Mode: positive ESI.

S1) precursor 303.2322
81.0706 238 C6H9+
93.0706 171 C7H9+
95.0502 126 C6H7O+
95.0863 261 C7H11+
107.0862 353 C8H11+
109.1020 211 C8H13+
119.0864 132 C9H11+
121.1019 151 C9H13+
133.1021 136 C10H13+
135.1173 260 C10H15+
175.1491 150 C13H19+
226.0878 111
228.0893 177
243.1134 999
257.1300 194
257.1740 121
285.1244 347
303.2343 108 C20H31O2+ (precursor)
Call: Composition C20H31O2+; not identified further. Estimated probability 1.00. Eluted at 907 s.

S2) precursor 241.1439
57.0709 108 C4H9+
67.0552 35
69.0708 53 C5H9+
81.0706 66 C6H9+
83.0862 36
95.0863 72 C7H11+
107.0497 999 C7H7O+
107.0862 69 C8H11+
109.1017 64 C8H13+
117.0550 56 C5H9O3+
121.0654 39
121.1016 72 C9H13+
123.0807 49 C8H11O+
135.1173 52 C10H15+
185.0814 843 C9H13O4+ loss of C4H8
209.0602 67
223.0974 42
223.1691 45
Call: Ion C13H21O4+, likely [M+H]+ of C13H20O4; structure open. Estimated probability 0.90. Eluted at 909 s.

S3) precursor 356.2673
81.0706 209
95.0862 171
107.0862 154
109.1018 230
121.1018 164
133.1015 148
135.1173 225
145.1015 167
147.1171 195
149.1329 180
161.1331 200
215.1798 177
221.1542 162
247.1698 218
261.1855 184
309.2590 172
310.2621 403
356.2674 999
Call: Precursor loses CH2O2 to 310.2621. Fragments with one fitting formula: 161.1331 C12H17+, 149.1329 C11H17+, 147.1171 C11H15+, 145.1015 C11H13+, 135.1173 C10H15+, 133.1015 C10H13+, 121.1018 C9H13+, 109.1018 C8H13+, 107.0862 C8H11+, 95.0862 C7H11+, 81.0706 C6H9+. No confident formula. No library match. Eluted at 909 s.

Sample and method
Sample origin: Mus musculus
Mass spectrometer: Q-Exactive
Study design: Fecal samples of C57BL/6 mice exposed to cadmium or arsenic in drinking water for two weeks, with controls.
This injection: strain: C57BL/6; time: 2 weeks exposure; method: nanoLC Q-Exactive positive DDA; medium: drinking water; material: feces
Study: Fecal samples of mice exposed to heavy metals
